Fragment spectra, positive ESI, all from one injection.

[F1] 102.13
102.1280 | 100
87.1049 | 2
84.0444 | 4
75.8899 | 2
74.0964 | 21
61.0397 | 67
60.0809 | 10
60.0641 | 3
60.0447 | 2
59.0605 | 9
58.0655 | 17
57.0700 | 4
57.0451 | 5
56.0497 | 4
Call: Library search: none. No confident formula. Small ions: 58.0655 C3H8N+. Elutes at 726 s.

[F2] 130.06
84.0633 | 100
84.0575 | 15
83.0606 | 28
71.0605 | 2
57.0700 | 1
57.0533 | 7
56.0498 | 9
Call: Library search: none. No confident formula. Small ions: 83.0606 C4H7N2+, 56.0498 C3H6N+. Elutes at 725 s.

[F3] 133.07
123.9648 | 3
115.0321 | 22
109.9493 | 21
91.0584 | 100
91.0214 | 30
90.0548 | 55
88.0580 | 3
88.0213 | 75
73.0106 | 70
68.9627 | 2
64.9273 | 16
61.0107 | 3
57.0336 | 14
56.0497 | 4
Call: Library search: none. No confident formula. Small ions: 90.0548 C3H8NO2+, 57.0336 C3H5O+. Elutes at 725 s.

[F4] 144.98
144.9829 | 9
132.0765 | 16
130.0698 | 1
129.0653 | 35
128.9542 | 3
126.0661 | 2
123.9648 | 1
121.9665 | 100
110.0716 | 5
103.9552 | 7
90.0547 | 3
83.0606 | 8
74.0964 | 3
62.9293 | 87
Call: Reads as inorganic or metal-containing ion. Estimated probability 0.80. Elutes at 730 s.

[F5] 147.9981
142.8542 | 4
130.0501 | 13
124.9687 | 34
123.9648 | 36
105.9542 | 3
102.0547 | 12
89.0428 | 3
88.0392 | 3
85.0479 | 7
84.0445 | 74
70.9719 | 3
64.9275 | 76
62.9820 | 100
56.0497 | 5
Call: Reads as inorganic or metal-containing ion. A better scan would help confirm this. Estimated probability 0.78. Elutes at 727 s.

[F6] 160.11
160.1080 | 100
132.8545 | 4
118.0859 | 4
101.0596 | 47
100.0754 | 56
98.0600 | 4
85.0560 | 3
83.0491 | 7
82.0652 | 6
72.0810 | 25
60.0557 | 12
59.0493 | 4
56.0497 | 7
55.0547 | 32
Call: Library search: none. No confident formula. Small ions: 101.0596 C5H9O2+, 98.0600 C5H8NO+, 83.0491 C5H7O+, 82.0652 C5H8N+, 72.0810 C4H10N+, 59.0493 C3H7O+, 56.0497 C3H6N+, 55.0547 C4H7+. Elutes at 730 s.

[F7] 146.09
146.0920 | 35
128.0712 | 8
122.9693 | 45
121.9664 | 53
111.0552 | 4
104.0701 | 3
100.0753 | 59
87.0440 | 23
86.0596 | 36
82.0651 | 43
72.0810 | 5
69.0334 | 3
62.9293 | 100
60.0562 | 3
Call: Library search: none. No confident formula. Small ions: 86.0596 C4H8NO+. Elutes at 730 s.

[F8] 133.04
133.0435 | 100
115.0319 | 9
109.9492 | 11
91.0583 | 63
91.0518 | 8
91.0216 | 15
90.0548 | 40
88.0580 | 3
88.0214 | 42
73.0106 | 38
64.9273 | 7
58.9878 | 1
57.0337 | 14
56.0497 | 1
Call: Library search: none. No confident formula. Small ions: 57.0337 C3H5O+. Elutes at 728 s.

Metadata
Source: Homo sapiens
Mass spectrometer: Q Exactive
Smoking: NonSmoker
Extract: chloroform/methanol/water (1:3:1)
Method: pHILIC, Q Exactive, positive mode MS/MS
Material: urine
Clinical group: resistant hypertension patients
Title: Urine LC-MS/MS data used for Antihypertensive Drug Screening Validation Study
